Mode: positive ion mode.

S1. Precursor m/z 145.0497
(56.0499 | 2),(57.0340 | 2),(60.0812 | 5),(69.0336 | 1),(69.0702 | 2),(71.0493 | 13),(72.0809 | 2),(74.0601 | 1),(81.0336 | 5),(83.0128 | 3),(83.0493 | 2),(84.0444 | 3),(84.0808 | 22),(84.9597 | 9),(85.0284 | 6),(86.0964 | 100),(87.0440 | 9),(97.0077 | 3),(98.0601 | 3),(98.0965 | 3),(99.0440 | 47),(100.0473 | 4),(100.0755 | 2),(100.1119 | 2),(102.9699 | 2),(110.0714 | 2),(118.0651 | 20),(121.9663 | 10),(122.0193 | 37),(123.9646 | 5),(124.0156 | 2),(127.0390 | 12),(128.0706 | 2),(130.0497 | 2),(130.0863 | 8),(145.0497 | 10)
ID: Losses from the precursor: H2O to 127.0390, CH2O2 to 99.0440, C2H2O3 to 71.0493. Small ions: 87.0440 C4H7O2+, 85.0284 C4H5O2+. Eluted at 1.1 min.

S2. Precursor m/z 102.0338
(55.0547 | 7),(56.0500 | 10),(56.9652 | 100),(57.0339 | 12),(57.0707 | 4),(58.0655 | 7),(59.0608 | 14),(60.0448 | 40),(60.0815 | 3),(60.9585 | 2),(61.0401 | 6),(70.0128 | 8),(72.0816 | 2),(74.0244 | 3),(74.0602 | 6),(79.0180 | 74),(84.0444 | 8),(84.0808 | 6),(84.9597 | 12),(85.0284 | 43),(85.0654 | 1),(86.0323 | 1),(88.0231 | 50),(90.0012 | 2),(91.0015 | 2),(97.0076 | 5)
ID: No confident match or formula. Eluted at 1.2 min.

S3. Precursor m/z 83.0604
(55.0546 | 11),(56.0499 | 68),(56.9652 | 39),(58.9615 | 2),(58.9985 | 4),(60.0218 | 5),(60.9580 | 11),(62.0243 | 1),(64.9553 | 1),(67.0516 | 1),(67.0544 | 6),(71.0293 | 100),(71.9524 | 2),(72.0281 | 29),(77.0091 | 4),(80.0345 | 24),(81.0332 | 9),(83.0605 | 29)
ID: Ion formula probably C4H7N2+. This spectrum alone may not be enough to confirm it. Much of the strong signal is not assigned to this ion. Eluted at 1.2 min.

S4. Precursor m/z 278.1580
(60.0815 | 9) [C3H10N+],(70.0654 | 52) [C4H8N+],(72.0810 | 25) [C4H10N+],(73.0286 | 12) [C3H5O2+],(74.0608 | 10) [C3H8NO+],(84.0451 | 9) [C4H6NO+],(84.0809 | 21) [C5H10N+],(86.0964 | 44) [C5H12N+],(87.0560 | 8),(102.0559 | 8) [C4H8NO2+],(107.0502 | 8) [C7H7O+],(116.0706 | 93) [C5H10NO2+],(120.0808 | 87) [C8H10N+],(126.0234 | 12),(129.0562 | 7),(129.1036 | 9),(130.0879 | 10),(136.0759 | 100) [C8H10NO+],(137.0614 | 7),(143.1197 | 8),(147.1149 | 8),(149.0252 | 18),(155.0357 | 10),(164.1087 | 10),(166.0862 | 38) [C9H12NO2+],(173.0449 | 15),(177.1022 | 54),(182.1197 | 11),(200.1283 | 13) [C10H18NO3+ (C2H6O3 lost)],(201.0402 | 12),(205.1008 | 8),(219.0530 | 8),(224.1315 | 12),(242.1385 | 64) [C12H20NO4+ (2 H2O lost)],(243.1418 | 12),(260.1498 | 36) [C12H22NO5+ (H2O lost)]
ID: C12H24NO6+; most likely C12H23NO6 as [M+H]+. No structure assigned. This scan alone may not settle the call. Eluted at 1.2 min.

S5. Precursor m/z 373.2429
(69.0706 | 2),(70.0654 | 6) [C4H8N+],(72.0810 | 11) [C4H10N+],(84.0444 | 6) [C4H6NO+],(84.0808 | 7) [C5H10N+],(86.0964 | 100) [C5H12N+],(87.0560 | 2),(87.0997 | 5),(101.0719 | 3),(102.0547 | 5) [C4H8NO2+],(116.0718 | 3),(129.1023 | 8) [C6H13N2O+],(130.0500 | 13) [C5H8NO3+],(130.0864 | 6) [C6H12NO2+],(132.1021 | 3),(143.1183 | 3),(147.0765 | 29) [C5H11N2O3+],(147.1129 | 7) [C6H15N2O2+],(148.0608 | 5) [C5H10NO4+],(159.0784 | 2),(181.0628 | 2),(187.0739 | 2),(189.1265 | 2),(199.0746 | 2),(199.1806 | 37) [C11H23N2O+],(200.1421 | 2),(200.1844 | 4),(201.1232 | 5) [C9H17N2O3+],(216.1011 | 4),(226.0833 | 4),(227.1752 | 13) [C12H23N2O2+],(243.1376 | 2),(244.0927 | 4),(260.1595 | 4),(260.2000 | 2),(261.1481 | 4)
ID: Tentatively Ile-Ile-Gln, CCC(C)C(N)C(=O)NC(C(=O)NC(CCC(N)=O)C(=O)O)C(C)CC or a related isomer (C17H32N4O5, [M+H]+). This scan alone may not settle the call. Eluted at 1.2 min.
Possible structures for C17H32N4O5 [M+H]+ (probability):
Ile-Ile-Gln, CCC(C)C(N)C(=O)NC(C(=O)NC(CCC(N)=O)C(=O)O)C(C)CC (0.10)
Ile-Leu-Gln, CCC(C)C(N)C(=O)NC(CC(C)C)C(=O)NC(CCC(N)=O)C(=O)O (0.03)
Leu-Leu-Gln, CC(C)CC(N)C(=O)NC(CC(C)C)C(=O)NC(CCC(N)=O)C(=O)O (0.03)
other (0.84)

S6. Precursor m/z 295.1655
(69.0701 | 4) [C5H9+],(70.0654 | 4) [C4H8N+],(72.0809 | 6) [C4H10N+],(74.0602 | 2),(84.0445 | 4) [C4H6NO+],(84.0807 | 7) [C5H10N+],(85.0284 | 2),(86.0964 | 100) [C5H12N+],(87.0997 | 5),(102.0550 | 2),(114.0663 | 2),(120.0808 | 19) [C8H10N+],(121.0843 | 3),(122.0713 | 6),(129.1021 | 4),(130.0499 | 2),(130.0866 | 4),(132.0808 | 9) [C9H10N+],(136.0757 | 5) [C8H10NO+],(139.0981 | 1),(147.1131 | 3),(164.0930 | 94),(165.0544 | 3),(165.0969 | 3),(166.0865 | 3),(177.1022 | 6) [C10H13N2O+],(178.0868 | 3),(178.1055 | 2),(182.0816 | 7) [C9H12NO3+],(183.0738 | 5),(250.1068 | 9) [C13H16NO4+ (C2H7N lost)],(276.1329 | 2),(295.1642 | 4) [C15H23N2O4+ precursor]
ID: [M+H]+ of C15H22N2O4; probably H-Leu-Tyr-OH, CC(C)CC(N)C(=O)NC(Cc1ccc(O)cc1)C(=O)O or a near isomer. Class: Carboxylic acids and derivatives. Eluted at 1.1 min.
Possible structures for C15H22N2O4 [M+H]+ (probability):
Ile-Tyr, CCC(C)C(N)C(=O)NC(Cc1ccc(O)cc1)C(=O)O (0.27)
H-Leu-Tyr-OH, CC(C)CC(N)C(=O)NC(Cc1ccc(O)cc1)C(=O)O (0.11)
other (0.62)

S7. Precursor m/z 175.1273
(55.9347 | 1),(60.0447 | 1),(60.0560 | 5),(70.0654 | 12) [C4H8N+],(72.0809 | 3),(75.0265 | 100) [C3H7S+],(76.0298 | 4),(77.0222 | 3),(84.0808 | 5) [C5H10N+ (C3H9NS lost)],(86.0964 | 2),(88.9684 | 2),(92.0528 | 2),(97.0650 | 1),(99.0805 | 1),(104.0657 | 1),(110.0713 | 2),(113.0708 | 6),(114.0553 | 1),(115.0865 | 2),(116.0705 | 6),(120.0810 | 2),(128.9507 | 5),(129.1026 | 2),(130.0657 | 1),(130.0867 | 1),(130.0969 | 2),(135.9454 | 3),(146.9614 | 5),(149.0125 | 2),(153.9561 | 2),(156.0772 | 1),(157.0768 | 1),(158.0597 | 2),(158.0924 | 2),(159.0762 | 10),(175.1271 | 35) [C8H19N2S+ precursor]
ID: Ion formula probably C8H19N2S+. Eluted at 1.2 min.

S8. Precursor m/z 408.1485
(60.0448 | 12) [C2H6NO+],(70.0654 | 6) [C4H8N+],(72.0810 | 7) [C4H10N+],(84.0445 | 4) [C4H6NO+],(86.0964 | 10) [C5H12N+],(107.0490 | 4) [C7H7O+],(116.0720 | 4),(120.0808 | 10) [C8H10N+],(122.0602 | 5) [C7H8NO+],(134.0602 | 13) [C8H8NO+],(135.0443 | 4),(136.0396 | 6) [C7H6NO2+],(136.0758 | 15) [C8H10NO+],(138.0551 | 4),(150.0550 | 17) [C8H8NO2+],(151.0390 | 37) [C8H7O3+],(152.0425 | 4),(152.0703 | 4) [C8H10NO2+],(160.0395 | 4),(161.0230 | 5) [C9H5O3+],(178.0499 | 29) [C9H8NO3+],(179.0339 | 100) [C9H7O4+],(180.0372 | 12),(182.0450 | 16) [C8H8NO4+],(182.0838 | 4),(192.0685 | 4),(196.0606 | 21) [C9H10NO4+],(220.0602 | 9) [C11H10NO4+],(238.0709 | 19),(249.1592 | 5),(280.0801 | 5) [C13H14NO6+],(298.0914 | 6) [C13H16NO7+],(316.1025 | 5) [C13H18NO8+ (C3H8O3 lost)],(340.1025 | 4) [C15H18NO8+ (CH8O3 lost)],(358.1129 | 20) [C15H20NO9+ (CH6O2 lost)],(359.1164 | 5)
ID: C16H26NO11+; most likely C16H25NO11 as [M+H]+. No structure assigned. Class: Organooxygen compounds. Eluted at 1.2 min.
Possible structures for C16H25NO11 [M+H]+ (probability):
COC1(C(=O)O)CC(O)C(NC(C)=O)C(C(OC(C)=O)C(O)COC(C)=O)O1 (in silico) (0.08)
COC1(C(=O)O)CC(OC(C)=O)C(NC(C)=O)C(C(O)C(O)COC(C)=O)O1 (0.04)
other (0.88)

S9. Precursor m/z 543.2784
(70.0653 | 83) [C4H8N+],(71.0690 | 2),(72.0815 | 9) [C4H10N+],(84.0813 | 6) [C5H10N+],(86.0964 | 35) [C5H12N+],(87.0556 | 2),(102.0555 | 6) [C4H8NO2+],(115.0872 | 4),(116.0714 | 3),(129.1022 | 11) [C6H13N2O+],(137.1087 | 4),(147.0785 | 3),(155.1188 | 4),(167.0835 | 8),(170.0458 | 3),(183.1148 | 3),(184.1111 | 8) [C13H14N+],(186.0885 | 3),(187.0717 | 14),(187.1104 | 2),(188.0742 | 7),(201.1258 | 7),(204.0983 | 24) [C7H14N3O4+],(205.1030 | 3),(209.0937 | 5),(212.1031 | 46) [C9H14N3O3+],(213.0889 | 3),(213.1076 | 5),(215.1389 | 16) [C10H19N2O3+],(238.1203 | 3),(243.1351 | 5),(284.1236 | 17) [C12H18N3O5+],(285.1306 | 3),(301.1495 | 100),(302.1530 | 13),(543.2766 | 14) [C23H39N6O9+ precursor]
ID: C23H39N6O9+; most likely C23H38N6O9 as [M+H]+. No structure assigned. Eluted at 1.1 min.

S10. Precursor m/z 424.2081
(56.0502 | 3),(60.0450 | 3),(70.0653 | 17) [C4H8N+],(72.0809 | 23) [C4H10N+],(74.0604 | 4) [C3H8NO+],(84.0451 | 10) [C4H6NO+],(84.0813 | 6) [C5H10N+],(86.0964 | 79) [C5H12N+],(87.1003 | 3),(97.0213 | 3),(102.0560 | 12) [C4H8NO2+],(110.0716 | 6) [C5H8N3+],(116.0710 | 3),(120.0809 | 35) [C8H10N+],(126.0562 | 3),(129.1036 | 10),(130.0513 | 12),(130.0877 | 3),(136.0758 | 100) [C8H10NO+],(137.0807 | 9),(147.0782 | 11) [C8H9N3+•],(147.1141 | 4),(148.0620 | 10) [C8H8N2O+•],(164.1093 | 3),(188.0734 | 12),(205.0987 | 4),(223.1100 | 5),(231.1158 | 3),(249.1258 | 10) [C18H17O+],(249.1330 | 6) [C11H21O6+],(249.1592 | 53) [C14H21N2O2+],(250.1670 | 10) [C14H22N2O2+•],(261.1451 | 3),(277.1256 | 4),(277.1577 | 15) [C18H19N3+•],(311.1271 | 4)
ID: Tentatively Tyr-Leu-Glu, CC(C)CC(NC(=O)C(N)Cc1ccc(O)cc1)C(=O)NC(CCC(=O)O)C(=O)O or a related isomer (C20H29N3O7, [M+H]+). Class: Polypeptides. Eluted at 1.2 min.
Possible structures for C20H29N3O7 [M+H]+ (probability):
Tyr-Leu-Glu, CC(C)CC(NC(=O)C(N)Cc1ccc(O)cc1)C(=O)NC(CCC(=O)O)C(=O)O (0.10)
Leu-Tyr-Glu, CC(C)CC(N)C(=O)NC(Cc1ccc(O)cc1)C(=O)NC(CCC(=O)O)C(=O)O (0.04)
Tyr-Ile-Glu, CCC(C)C(NC(=O)C(N)Cc1ccc(O)cc1)C(=O)NC(CCC(=O)O)C(=O)O (0.04)
other (0.82)

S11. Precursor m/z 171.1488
(55.0547 | 14) [C4H7+],(69.0703 | 5) [C5H9+],(70.0654 | 38) [C4H8N+],(72.0446 | 28) [C3H6NO+ (C6H13N lost)],(72.0810 | 100) [C4H10N+ (C5H9NO lost)],(79.0543 | 8) [C6H7+ (C3H12N2O lost)],(81.0335 | 11) [C5H5O+ (C4H14N2 lost)],(81.0700 | 16) [C6H9+ (C3H10N2O lost)],(83.0493 | 5) [C5H7O+ (C4H12N2 lost)],(83.0856 | 9) [C6H11+ (C3H8N2O lost)],(84.0808 | 29) [C5H10N+ (C4H9NO lost)],(86.0965 | 11) [C5H12N+ (C4H7NO lost)],(89.0709 | 45) [C3H9N2O+ (C6H10 lost)],(107.0492 | 8),(107.9501 | 6),(109.0648 | 26),(110.0712 | 10),(111.0440 | 9),(116.0710 | 6),(122.0193 | 8),(125.0599 | 12),(125.9612 | 7),(127.0756 | 8),(129.1024 | 13) [C6H13N2O+ (C3H6 lost)],(130.0863 | 14),(130.9666 | 12),(135.0441 | 7),(137.0598 | 28),(147.1129 | 15),(148.9769 | 35),(149.9408 | 8),(149.9608 | 5),(150.0142 | 17),(155.0720 | 5),(156.0767 | 20),(171.1490 | 56) [C9H19N2O+ precursor]
ID: C9H19N2O+; most likely C9H18N2O as [M+H]+. No structure assigned. Eluted at 1.1 min.
Possible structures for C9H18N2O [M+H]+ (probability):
CC(C)C(N)C(=O)N1CCCC1 (0.15)
other (0.85)

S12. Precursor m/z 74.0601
(55.0547 | 6),(56.0499 | 51) [C3H6N+ (H2O lost)],(56.9652 | 13),(57.0339 | 33) [C3H5O+ (NH3 lost)],(57.0455 | 4),(58.0292 | 8) [C2H4NO+ (CH4 lost)],(58.0656 | 7),(58.9985 | 1),(59.5215 | 8),(60.0220 | 1),(60.5206 | 1),(64.9555 | 1),(68.5271 | 4),(71.0294 | 8),(71.5304 | 1),(72.0285 | 2),(74.0602 | 100) [C3H8NO+ precursor]
ID: C3H8NO+; most likely C3H7NO as [M+H]+. No structure assigned. Eluted at 1.2 min.
Possible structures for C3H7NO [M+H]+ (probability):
Aminoacetone, CC(=O)CN (0.26)
Propanamide, CCC(N)=O (0.04)
3-Aminopropanal, NCCC=O (0.03)
other (0.67)

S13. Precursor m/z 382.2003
(70.0654 | 14) [C4H8N+],(72.0810 | 25) [C4H10N+],(74.0602 | 10) [C3H8NO+],(84.0452 | 9) [C4H6NO+],(84.0817 | 8) [C5H10N+],(86.0964 | 27) [C5H12N+],(101.0719 | 7) [C4H9N2O+],(102.0560 | 6) [C4H8NO2+],(110.0713 | 100) [C5H8N3+],(116.0717 | 5),(120.0808 | 17) [C8H10N+],(122.0712 | 12) [C6H8N3+],(128.1086 | 7),(129.1037 | 7),(136.0759 | 46) [C8H10NO+],(137.0803 | 5),(138.0663 | 9) [C6H8N3O+],(147.1143 | 5),(156.0764 | 13) [C6H10N3O2+],(164.1185 | 11) [C9H14N3+],(173.1285 | 52) [C8H17N2O2+],(174.1343 | 8),(178.1343 | 10) [C10H16N3+],(182.0837 | 8),(201.1236 | 22) [C9H17N2O3+],(207.1146 | 4),(209.1396 | 31) [C9H21O5+],(223.1551 | 31) [C10H23O5+],(237.1346 | 27) [C10H21O6+],(242.0841 | 19),(243.0912 | 7),(244.0835 | 6),(249.1589 | 10) [C14H21N2O2+],(251.1503 | 19) [C11H23O6+],(260.0940 | 10),(261.1016 | 6)
ID: Tentatively Leu-Tyr-Ser, CC(C)CC(N)C(=O)NC(Cc1ccc(O)cc1)C(=O)NC(CO)C(=O)O or a related isomer (C18H27N3O6, [M+H]+). Eluted at 1.2 min.

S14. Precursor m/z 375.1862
(56.0502 | 6) [C3H6N+],(60.0448 | 8) [C2H6NO+],(70.0653 | 22) [C4H8N+],(72.0809 | 39) [C4H10N+],(74.0603 | 13) [C3H8NO+],(84.0444 | 19) [C4H6NO+],(84.0808 | 18) [C5H10N+],(86.0964 | 100) [C5H12N+],(87.0553 | 11) [C3H7N2O+],(87.0996 | 11),(102.0549 | 27) [C4H8NO2+],(116.0706 | 10) [C5H10NO2+],(120.0656 | 21) [C4H10NO3+],(129.1023 | 22) [C6H13N2O+],(130.0501 | 9) [C5H8NO3+],(130.0864 | 17) [C6H12NO2+],(132.1021 | 19) [C6H14NO2+],(147.0781 | 6),(147.1127 | 21) [C6H15N2O2+],(150.0574 | 7),(151.0389 | 14) [C8H7O3+],(159.0786 | 7),(178.0499 | 10) [C9H8NO3+],(179.0339 | 30),(181.0604 | 12) [C8H9N2O3+],(182.0450 | 12) [C8H8NO4+],(196.0632 | 8),(199.0715 | 11) [C8H11N2O4+],(199.1834 | 12),(201.1239 | 19) [C9H17N2O3+],(216.1005 | 9) [C13H14NO2+],(217.0817 | 13) [C8H13N2O5+],(226.0853 | 10) [C14H12NO2+],(227.1749 | 7) [C12H23N2O2+],(244.0959 | 11) [C14H14NO3+],(245.0758 | 9) [C9H13N2O6+]
ID: C15H27N4O7+; most likely C15H26N4O7 as [M+H]+. No structure assigned. This scan alone may not settle the call. Eluted at 1.1 min.

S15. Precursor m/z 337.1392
(70.0655 | 16) [C4H8N+],(72.0810 | 35) [C4H10N+],(74.0608 | 7) [C3H8NO+],(84.0452 | 7) [C4H6NO+],(84.0815 | 7) [C5H10N+],(86.0964 | 18) [C5H12N+],(116.0706 | 9) [C5H10NO2+],(120.0808 | 100) [C8H10N+],(121.0856 | 7),(127.0501 | 11) [C5H7N2O2+],(129.1023 | 45) [C6H13N2O+],(130.0515 | 6),(130.0651 | 8) [C9H8N+],(132.0828 | 6),(136.0757 | 21) [C8H10NO+],(144.0828 | 7),(146.0621 | 13),(156.0825 | 6),(157.0993 | 12),(159.1147 | 8),(165.0546 | 15) [C9H9O3+],(166.0860 | 14) [C9H12NO2+],(182.0811 | 30) [C9H12NO3+],(188.0571 | 11) [C10H8N2O2+•],(188.0734 | 26),(191.1179 | 43) [C11H15N2O+],(193.1006 | 6) [C15H13+],(202.0895 | 6),(219.1162 | 11),(221.1285 | 11) [C12H17N2O2+],(229.0968 | 23) [C13H13N2O2+],(249.1230 | 11) [C13H17N2O3+ (C3H4O3 lost)],(301.1168 | 9) [C16H17N2O4+ (2 H2O lost)],(302.1064 | 16),(319.1273 | 9) [C16H19N2O5+ (H2O lost)],(320.1617 | 9)
ID: C16H21N2O6+; most likely C16H20N2O6 as [M+H]+. No structure assigned. Class: Carboxylic acids and derivatives. Eluted at 1.2 min.

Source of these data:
Species: Mus musculus
Acquired on: Q-Exactive
Preparation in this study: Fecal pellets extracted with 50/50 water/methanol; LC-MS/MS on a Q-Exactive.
Extract: 50/50 water/methanol
Genotype: LDLR knockout
Latitude and longitude as deposited: 32.84 N, 117.26 W
Dose: 8 weeks
Material: feces
Medium: high-fat diet
Time: collection 9
Cage: 2
Treatment: intermittent hypoxia (IHH)
Setting: In chamber
Title: Mouse Fecal Metabolites
